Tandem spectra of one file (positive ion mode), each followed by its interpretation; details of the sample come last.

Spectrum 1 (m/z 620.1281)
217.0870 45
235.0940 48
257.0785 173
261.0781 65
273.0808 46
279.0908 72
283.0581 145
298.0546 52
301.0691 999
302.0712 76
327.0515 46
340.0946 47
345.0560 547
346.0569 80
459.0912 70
Candidate ion formulas, none certain: C27H26NO16+ (100% of fragment height). RT = 2.8 min

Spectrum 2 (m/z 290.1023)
169.0632 285 C12H9O+
184.0532 154
197.0615 138 C13H9O2+
198.0717 148
199.0755 500 C13H11O2+
200.0464 152
201.0894 136 C13H13O2+
213.0594 162
227.0695 455 C14H11O3+
228.0702 169
229.0854 352 C14H13O3+
239.0700 352
245.0863 144
255.0630 542 C15H11O4+
256.0575 200 C14H10NO4+
257.0773 886
271.0592 459
272.0904 478 C15H14NO4+
273.0756 999 C15H13O5+
274.0739 211
275.0797 168
290.0989 208 C15H16NO5+ precursor
Best ion formula, uncertain: C15H16NO5+. (p = 0.82). RT = 2.8 min

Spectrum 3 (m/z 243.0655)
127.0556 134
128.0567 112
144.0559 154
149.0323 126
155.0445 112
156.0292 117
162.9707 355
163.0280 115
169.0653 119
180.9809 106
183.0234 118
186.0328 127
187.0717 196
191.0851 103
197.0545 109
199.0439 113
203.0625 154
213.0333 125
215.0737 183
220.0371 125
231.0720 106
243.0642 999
Best ion formula, uncertain: C14H11O4+. Some main peaks are unassigned, so the spectrum may be mixed. RT = 2.8 min

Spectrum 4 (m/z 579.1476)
255.0706 42 C8H15O9+
257.0788 193
258.0806 42
283.0501 106
284.0674 58
298.0413 41
301.0682 999
302.0740 149
Composition C28H28NaO12+; not identified further. This scan alone may not settle the call. (p = 0.95). RT = 2.9 min

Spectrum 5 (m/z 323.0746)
173.0630 155
191.0692 275 C11H11O3+
201.0540 169 C12H9O3+
203.0737 153
213.0560 358 C13H9O3+
215.0659 224
217.0525 225
219.0652 999 C12H11O4+
231.0578 164
243.0653 445 C14H11O4+
244.0423 205
245.0420 265 C13H9O5+
246.0542 139
259.0602 190 C14H11O5+
261.0739 622 C14H13O5+
262.0706 230
263.0513 327
287.0587 296
303.0510 421
304.0566 145
305.0624 317 C15H13O7+
321.0577 188
Ion C15H15O8+, likely [M+H]+ of C15H14O8; structure open. This scan alone may not settle the call. (p = 0.87). RT = 2.9 min.
Structure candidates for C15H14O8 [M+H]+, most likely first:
- COc1cc(O)c(C(=O)O)c(C2=CC(=O)OC2(C)CC(=O)O)c1 (0.26)
- COc1cc(O)c2c(c1)C1(CC(=O)O)OC(=O)CC1(C)OC2=O (0.06)
- COc1cc(O)c2c(c1)C(=CC(=O)O)C(C)(CC(=O)O)OC2=O (0.05)
- not listed (0.63)

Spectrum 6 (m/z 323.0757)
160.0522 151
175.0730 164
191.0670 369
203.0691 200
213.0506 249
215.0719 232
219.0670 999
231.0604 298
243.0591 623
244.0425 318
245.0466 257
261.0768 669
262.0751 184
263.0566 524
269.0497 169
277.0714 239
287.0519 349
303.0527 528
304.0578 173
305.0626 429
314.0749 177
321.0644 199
Composition C15H15O8+; not identified further. This scan alone may not settle the call. RT = 2.9 min

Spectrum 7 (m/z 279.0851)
128.0643 89
146.0723 64
156.0551 68
159.0794 134 C11H11O+
171.0802 95 C12H11O+
174.0664 223
175.0713 66
184.0516 119
187.0728 263
189.0914 104 C12H13O2+
199.0778 111
215.0702 307 C13H11O3+
216.0752 64
217.0863 999 C13H13O3+
218.0908 136
219.0659 73 C12H11O4+
233.0824 108 C13H13O4+
235.0982 144 C13H15O4+
243.0666 442 C14H11O4+
244.0643 68
261.0755 658 C14H13O5+
262.0826 134
Ion C14H15O6+, likely [M+H]+ of C14H14O6; structure open. This scan alone may not settle the call. (p = 0.79). RT = 2.9 min

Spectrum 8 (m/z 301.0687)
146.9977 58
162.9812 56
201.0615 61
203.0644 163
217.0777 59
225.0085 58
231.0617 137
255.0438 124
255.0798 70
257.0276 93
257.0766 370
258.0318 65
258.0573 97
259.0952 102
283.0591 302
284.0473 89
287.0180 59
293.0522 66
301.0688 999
Best ion formula, uncertain: C16H13O6+. This scan alone may not settle the call. RT = 2.9 min

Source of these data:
Source given for the study: Fungi
Acquired on: maXis
Study design: A collection of fungal isolates from varied environments profiled by LC-MS on a maXis instrument for the GNPS platform.
Method: maXis
Project: Fungi Collection
Keywords: Fungi
